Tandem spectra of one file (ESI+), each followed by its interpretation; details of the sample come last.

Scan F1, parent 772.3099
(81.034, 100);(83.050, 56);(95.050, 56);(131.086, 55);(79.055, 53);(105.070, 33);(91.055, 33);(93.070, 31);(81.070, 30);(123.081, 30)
Fragments with one fitting formula: 131.086 C10H11+, 123.081 C8H11O+, 105.070 C8H9+, 95.050 C6H7O+, 93.070 C7H9+, 91.055 C7H7+, 83.050 C5H7O+, 81.070 C6H9+, 81.034 C5H5O+, 79.055 C6H7+. Possible markers: 91.055 (benzyl or tropylium). Observed at 3.7 min.

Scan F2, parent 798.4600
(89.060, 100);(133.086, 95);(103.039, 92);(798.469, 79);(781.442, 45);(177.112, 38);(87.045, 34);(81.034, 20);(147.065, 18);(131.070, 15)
Fragments with one fitting formula: 103.039 C4H7O3+, 89.060 C4H9O2+, 87.045 C4H7O2+, 81.034 C5H5O+. Possible markers: 89.060 (polyethylene glycol unit). Observed at 3.7 min.

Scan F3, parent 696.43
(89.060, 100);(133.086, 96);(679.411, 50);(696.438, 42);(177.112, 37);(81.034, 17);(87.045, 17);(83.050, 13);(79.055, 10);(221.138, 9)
Fragments with one fitting formula: 89.060 C4H9O2+, 87.045 C4H7O2+, 83.050 C5H7O+, 81.034 C5H5O+, 79.055 C6H7+. Possible markers: 89.060 (polyethylene glycol unit). Observed at 3.8 min.

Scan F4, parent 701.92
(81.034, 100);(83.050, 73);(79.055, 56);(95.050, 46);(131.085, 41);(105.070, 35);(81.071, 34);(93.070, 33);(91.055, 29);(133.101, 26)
Fragments with one fitting formula: 131.085 C10H11+, 105.070 C8H9+, 95.050 C6H7O+, 93.070 C7H9+, 91.055 C7H7+, 83.050 C5H7O+, 81.071 C6H9+, 81.034 C5H5O+, 79.055 C6H7+. Possible markers: 91.055 (benzyl or tropylium). Observed at 3.7 min.

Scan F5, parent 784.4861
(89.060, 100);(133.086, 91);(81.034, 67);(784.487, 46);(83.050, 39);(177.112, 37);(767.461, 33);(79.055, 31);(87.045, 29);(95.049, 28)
Fragments with one fitting formula: 95.049 C6H7O+, 89.060 C4H9O2+, 87.045 C4H7O2+, 83.050 C5H7O+, 81.034 C5H5O+, 79.055 C6H7+. Possible markers: 89.060 (polyethylene glycol unit). Observed at 3.9 min.

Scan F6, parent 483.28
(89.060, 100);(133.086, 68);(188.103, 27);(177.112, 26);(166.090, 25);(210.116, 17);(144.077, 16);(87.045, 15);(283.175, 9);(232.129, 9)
Fragments with one fitting formula: 89.060 C4H9O2+, 87.045 C4H7O2+. Possible markers: 89.060 (polyethylene glycol unit). Observed at 3.8 min.

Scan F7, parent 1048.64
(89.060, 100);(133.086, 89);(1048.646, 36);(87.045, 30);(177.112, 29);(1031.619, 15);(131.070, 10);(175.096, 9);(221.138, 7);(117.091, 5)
Fragments with one fitting formula: 89.060 C4H9O2+, 87.045 C4H7O2+. Possible markers: 89.060 (polyethylene glycol unit). Observed at 3.9 min.

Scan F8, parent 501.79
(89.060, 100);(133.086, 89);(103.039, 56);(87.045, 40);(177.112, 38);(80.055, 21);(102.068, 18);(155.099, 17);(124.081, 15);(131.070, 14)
Fragments with one fitting formula: 131.070 C6H11O3+, 103.039 C4H7O3+, 89.060 C4H9O2+, 87.045 C4H7O2+. Possible markers: 89.060 (polyethylene glycol unit). Observed at 3.9 min.

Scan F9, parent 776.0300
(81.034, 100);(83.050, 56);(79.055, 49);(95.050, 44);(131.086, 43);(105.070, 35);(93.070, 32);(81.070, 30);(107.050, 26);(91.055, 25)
Fragments with one fitting formula: 131.086 C10H11+, 107.050 C7H7O+, 105.070 C8H9+, 95.050 C6H7O+, 93.070 C7H9+, 91.055 C7H7+, 83.050 C5H7O+, 81.070 C6H9+, 81.034 C5H5O+, 79.055 C6H7+. Possible markers: 91.055 (benzyl or tropylium). Observed at 4.0 min.

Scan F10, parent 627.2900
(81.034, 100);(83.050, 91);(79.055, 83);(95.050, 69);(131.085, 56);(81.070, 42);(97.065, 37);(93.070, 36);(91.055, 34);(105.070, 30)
Fragments with one fitting formula: 131.085 C10H11+, 105.070 C8H9+, 97.065 C6H9O+, 95.050 C6H7O+, 93.070 C7H9+, 91.055 C7H7+, 83.050 C5H7O+, 81.070 C6H9+, 81.034 C5H5O+, 79.055 C6H7+. Possible markers: 91.055 (benzyl or tropylium). Observed at 3.8 min.

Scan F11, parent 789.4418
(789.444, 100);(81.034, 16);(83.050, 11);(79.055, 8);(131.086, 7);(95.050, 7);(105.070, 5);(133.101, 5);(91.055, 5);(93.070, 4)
Fragments with one fitting formula: 131.086 C10H11+, 105.070 C8H9+, 95.050 C6H7O+, 93.070 C7H9+, 91.055 C7H7+, 83.050 C5H7O+, 81.034 C5H5O+, 79.055 C6H7+. Possible markers: 91.055 (benzyl or tropylium). Observed at 3.7 min.

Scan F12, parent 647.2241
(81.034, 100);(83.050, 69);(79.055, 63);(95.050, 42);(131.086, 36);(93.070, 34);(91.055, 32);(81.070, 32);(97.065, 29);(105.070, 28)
Fragments with one fitting formula: 131.086 C10H11+, 105.070 C8H9+, 97.065 C6H9O+, 95.050 C6H7O+, 93.070 C7H9+, 91.055 C7H7+, 83.050 C5H7O+, 81.070 C6H9+, 81.034 C5H5O+, 79.055 C6H7+. Possible markers: 91.055 (benzyl or tropylium). Observed at 3.9 min.

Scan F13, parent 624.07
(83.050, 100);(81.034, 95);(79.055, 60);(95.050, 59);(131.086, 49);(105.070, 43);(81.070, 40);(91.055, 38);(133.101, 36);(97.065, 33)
Fragments with one fitting formula: 131.086 C10H11+, 105.070 C8H9+, 97.065 C6H9O+, 95.050 C6H7O+, 91.055 C7H7+, 83.050 C5H7O+, 81.070 C6H9+, 81.034 C5H5O+, 79.055 C6H7+. Possible markers: 91.055 (benzyl or tropylium). Observed at 3.9 min.

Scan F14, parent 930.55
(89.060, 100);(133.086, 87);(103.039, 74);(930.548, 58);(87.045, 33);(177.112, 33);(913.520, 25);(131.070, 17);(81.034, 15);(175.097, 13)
Fragments with one fitting formula: 103.039 C4H7O3+, 89.060 C4H9O2+, 87.045 C4H7O2+, 81.034 C5H5O+. Possible markers: 89.060 (polyethylene glycol unit). Observed at 3.8 min.

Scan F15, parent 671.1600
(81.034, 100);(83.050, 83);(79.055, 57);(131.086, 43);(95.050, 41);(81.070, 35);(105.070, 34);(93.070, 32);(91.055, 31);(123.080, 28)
Fragments with one fitting formula: 131.086 C10H11+, 105.070 C8H9+, 95.050 C6H7O+, 93.070 C7H9+, 91.055 C7H7+, 83.050 C5H7O+, 81.070 C6H9+, 81.034 C5H5O+, 79.055 C6H7+. Possible markers: 91.055 (benzyl or tropylium). Observed at 3.8 min.

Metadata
Species: Homo sapiens
MS platform: Q Exactive
Method: Q Exactive
Material: feces
Dataset: AMG SeedGrant
